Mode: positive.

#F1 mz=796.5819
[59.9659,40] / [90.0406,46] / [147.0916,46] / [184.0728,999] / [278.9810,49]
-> Tentative composition C45H83NO8P+.
Peaks:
  184.0728 C5H15NO4P+

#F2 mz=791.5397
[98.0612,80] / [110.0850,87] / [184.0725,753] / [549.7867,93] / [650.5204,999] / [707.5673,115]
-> Tentative composition C45H77NO8P+. What was isolated is the M+1 isotope of that ion.

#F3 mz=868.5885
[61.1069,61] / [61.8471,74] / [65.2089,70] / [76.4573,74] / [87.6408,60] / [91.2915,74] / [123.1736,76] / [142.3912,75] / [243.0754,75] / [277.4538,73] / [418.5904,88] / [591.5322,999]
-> Probably PI 35:1, C44H83O13P, as [M+NH4]+. A better scan would help confirm this.
Peaks:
  591.5322 C38H71O4+

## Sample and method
Organism: Homo sapiens
MS platform: Thermo Q Exactive Orbitrap
Sample metadata: genotype: empty vector control; strain: CWR22res; material: prostate cancer cells; extract: butanol-methanol 1:1; condition: CWR22res_EV; chromatography: Reversed phase; Acquity CSH C18 (100 x 2.1mm, 1.7um)
Data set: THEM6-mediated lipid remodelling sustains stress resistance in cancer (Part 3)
